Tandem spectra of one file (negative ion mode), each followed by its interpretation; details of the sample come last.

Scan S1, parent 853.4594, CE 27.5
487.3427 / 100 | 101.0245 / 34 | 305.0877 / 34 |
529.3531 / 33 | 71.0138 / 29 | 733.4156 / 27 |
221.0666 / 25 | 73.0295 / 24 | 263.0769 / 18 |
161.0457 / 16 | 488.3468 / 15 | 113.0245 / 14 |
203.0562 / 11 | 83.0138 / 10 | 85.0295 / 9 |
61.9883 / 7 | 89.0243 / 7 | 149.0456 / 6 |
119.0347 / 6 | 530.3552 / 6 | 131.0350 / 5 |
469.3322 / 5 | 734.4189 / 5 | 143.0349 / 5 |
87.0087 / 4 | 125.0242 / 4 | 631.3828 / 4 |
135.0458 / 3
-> C44H69O16-; most likely C44H70O16 as [M-H]-. No structure assigned.
Peak assignments: 529.3531: C32H49O6-; 487.3427: C30H47O5-; 469.3322: C30H45O4-; 305.0877: C12H17O9-; 263.0769: C10H15O8-; 221.0666: C8H13O7-; 203.0562: C8H11O6-; 161.0457: C6H9O5-; 149.0456: C5H9O5-; 143.0349: C6H7O4-; 131.0350: C5H7O4-; 125.0242: C6H5O3-; 119.0347: C4H7O4-; 113.0245: C5H5O3-; 101.0245: C4H5O3-; 89.0243: C3H5O3-; 87.0087: C3H3O3-; 85.0295: C4H5O2-; 83.0138: C4H3O2-; 73.0295: C3H5O2-; 71.0138: C3H3O2-

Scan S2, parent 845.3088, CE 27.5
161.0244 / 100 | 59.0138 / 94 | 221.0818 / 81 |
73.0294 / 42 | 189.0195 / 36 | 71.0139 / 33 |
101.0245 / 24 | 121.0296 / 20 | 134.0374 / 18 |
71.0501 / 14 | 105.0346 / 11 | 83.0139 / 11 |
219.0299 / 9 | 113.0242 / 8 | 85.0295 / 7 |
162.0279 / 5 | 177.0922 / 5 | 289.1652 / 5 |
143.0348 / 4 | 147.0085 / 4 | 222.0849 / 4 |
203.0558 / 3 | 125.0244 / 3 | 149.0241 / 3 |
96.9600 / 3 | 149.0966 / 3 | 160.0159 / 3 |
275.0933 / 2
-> Low-mass fragments fit 113.0242 C5H5O3-, 105.0346 C7H5O-, 101.0245 C4H5O3-, 85.0295 C4H5O2-, 83.0139 C4H3O2-, 73.0294 C3H5O2-, 71.0501 C4H7O-, 71.0139 C3H3O2-, 59.0138 C2H3O2-. No confident formula. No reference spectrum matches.

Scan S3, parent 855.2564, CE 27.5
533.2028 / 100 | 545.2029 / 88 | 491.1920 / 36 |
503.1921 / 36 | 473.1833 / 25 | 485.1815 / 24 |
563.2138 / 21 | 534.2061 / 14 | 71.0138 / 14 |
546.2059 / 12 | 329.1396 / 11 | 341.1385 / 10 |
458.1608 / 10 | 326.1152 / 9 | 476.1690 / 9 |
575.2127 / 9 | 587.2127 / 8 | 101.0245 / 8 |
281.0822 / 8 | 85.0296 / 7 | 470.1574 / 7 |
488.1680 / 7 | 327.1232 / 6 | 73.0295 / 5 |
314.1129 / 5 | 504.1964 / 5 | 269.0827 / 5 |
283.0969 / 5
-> C38H47O22-; most likely C38H48O22 as [M-H]-. No structure assigned.
Peak assignments: 563.2138: C28H35O12-; 545.2029: C28H33O11-; 533.2028: C27H33O11-; 503.1921: C26H31O10-; 491.1920: C25H31O10-; 485.1815: C26H29O9-; 473.1833: C25H29O9-; 329.1396: C19H21O5-; 281.0822: C17H13O4-; 269.0827: C16H13O4-; 101.0245: C4H5O3-; 85.0296: C4H5O2-; 73.0295: C3H5O2-; 71.0138: C3H3O2-

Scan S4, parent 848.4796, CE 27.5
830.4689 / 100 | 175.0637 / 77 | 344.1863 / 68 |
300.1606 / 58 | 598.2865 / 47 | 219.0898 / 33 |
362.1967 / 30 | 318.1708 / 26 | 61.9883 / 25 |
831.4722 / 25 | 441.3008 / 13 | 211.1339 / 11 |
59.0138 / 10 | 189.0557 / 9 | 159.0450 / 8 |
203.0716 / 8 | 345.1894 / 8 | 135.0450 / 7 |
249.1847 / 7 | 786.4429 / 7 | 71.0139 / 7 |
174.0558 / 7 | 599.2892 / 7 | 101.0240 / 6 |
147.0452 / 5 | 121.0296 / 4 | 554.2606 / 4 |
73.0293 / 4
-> Low-mass fragments fit 71.0139 C3H3O2-, 59.0138 C2H3O2-. No confident formula. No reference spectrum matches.

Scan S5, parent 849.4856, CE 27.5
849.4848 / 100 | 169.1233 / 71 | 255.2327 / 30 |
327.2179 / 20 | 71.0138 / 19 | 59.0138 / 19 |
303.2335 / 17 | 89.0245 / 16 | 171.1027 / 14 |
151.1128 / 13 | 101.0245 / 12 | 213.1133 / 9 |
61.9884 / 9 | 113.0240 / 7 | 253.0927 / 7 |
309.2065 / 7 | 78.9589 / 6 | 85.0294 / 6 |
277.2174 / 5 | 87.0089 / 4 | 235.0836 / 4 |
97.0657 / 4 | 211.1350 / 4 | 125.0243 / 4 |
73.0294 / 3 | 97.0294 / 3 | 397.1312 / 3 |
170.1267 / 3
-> Ion formula probably C42H73O17-.
Peak assignments: 849.4848: precursor; 397.1312: C22H21O7-; 327.2179: C18H31O5-; 303.2335: C20H31O2-; 277.2174: C18H29O2-; 255.2327: C16H31O2-; 253.0927: C9H17O8-; 235.0836: C9H15O7-; 213.1133: C11H17O4-; 211.1350: C12H19O3-; 171.1027: C9H15O3-; 169.1233: C10H17O2-; 151.1128: C10H15O-; 125.0243: C6H5O3-; 113.0240: C5H5O3-; 101.0245: C4H5O3-; 97.0657: C6H9O-; 97.0294: C5H5O2-; 89.0245: C3H5O3-; 87.0089: C3H3O3-; 85.0294: C4H5O2-; 73.0294: C3H5O2-; 71.0138: C3H3O2-; 59.0138: C2H3O2-

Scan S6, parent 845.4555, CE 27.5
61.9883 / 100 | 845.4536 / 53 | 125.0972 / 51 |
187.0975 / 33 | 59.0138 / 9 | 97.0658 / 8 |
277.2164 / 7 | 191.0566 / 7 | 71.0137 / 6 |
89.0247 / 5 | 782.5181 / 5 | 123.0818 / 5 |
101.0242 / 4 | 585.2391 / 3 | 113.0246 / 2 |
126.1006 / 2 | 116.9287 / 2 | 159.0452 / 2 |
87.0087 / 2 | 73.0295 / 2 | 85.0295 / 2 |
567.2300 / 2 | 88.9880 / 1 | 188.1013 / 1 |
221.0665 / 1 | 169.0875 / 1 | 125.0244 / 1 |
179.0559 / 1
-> Low-mass fragments fit 125.0972 C8H13O-, 97.0658 C6H9O-, 89.0247 C3H5O3-, 71.0137 C3H3O2-, 59.0138 C2H3O2-. No confident formula. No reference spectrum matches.

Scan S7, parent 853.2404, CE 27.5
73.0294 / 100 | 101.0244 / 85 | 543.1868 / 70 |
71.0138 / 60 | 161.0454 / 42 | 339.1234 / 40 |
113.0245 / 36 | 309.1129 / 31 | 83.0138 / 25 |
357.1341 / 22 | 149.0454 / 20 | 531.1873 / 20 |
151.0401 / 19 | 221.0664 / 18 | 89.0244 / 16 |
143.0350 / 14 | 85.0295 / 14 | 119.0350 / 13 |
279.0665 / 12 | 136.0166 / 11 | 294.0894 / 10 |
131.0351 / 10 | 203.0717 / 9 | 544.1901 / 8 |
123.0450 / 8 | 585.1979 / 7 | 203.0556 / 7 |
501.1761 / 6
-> Low-mass fragments fit 151.0401 C8H7O3-, 131.0351 C5H7O4-, 123.0450 C7H7O2-, 119.0350 C4H7O4-, 113.0245 C5H5O3-, 101.0244 C4H5O3-, 89.0244 C3H5O3-, 85.0295 C4H5O2-, 83.0138 C4H3O2-, 73.0294 C3H5O2-, 71.0138 C3H3O2-. No confident formula. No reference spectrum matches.

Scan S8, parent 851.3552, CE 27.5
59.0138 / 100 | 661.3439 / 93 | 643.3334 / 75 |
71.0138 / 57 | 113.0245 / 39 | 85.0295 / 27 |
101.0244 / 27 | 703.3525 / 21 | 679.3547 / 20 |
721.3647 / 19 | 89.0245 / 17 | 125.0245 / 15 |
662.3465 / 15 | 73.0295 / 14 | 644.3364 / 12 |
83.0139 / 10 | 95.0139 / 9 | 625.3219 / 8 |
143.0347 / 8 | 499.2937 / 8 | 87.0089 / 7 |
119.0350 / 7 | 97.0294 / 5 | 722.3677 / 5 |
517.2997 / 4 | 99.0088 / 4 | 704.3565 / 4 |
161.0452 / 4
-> Ion formula probably C38H59O21-.
Peak assignments: 721.3647: C34H57O16-; 679.3547: C32H55O15-; 661.3439: C32H53O14-; 643.3334: C32H51O13-; 499.2937: C26H43O9-; 143.0347: C6H7O4-; 125.0245: C6H5O3-; 119.0350: C4H7O4-; 113.0245: C5H5O3-; 101.0244: C4H5O3-; 99.0088: C4H3O3-; 97.0294: C5H5O2-; 95.0139: C5H3O2-; 89.0245: C3H5O3-; 87.0089: C3H3O3-; 85.0295: C4H5O2-; 83.0139: C4H3O2-; 73.0295: C3H5O2-; 71.0138: C3H3O2-; 59.0138: C2H3O2-

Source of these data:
Species named by the depositors: Adiantum capillus-veneris
Instrument: Q Exactive
Title: Reference metabolome of Adiantum capillus-veneris, several tissues, redundant spectra removed
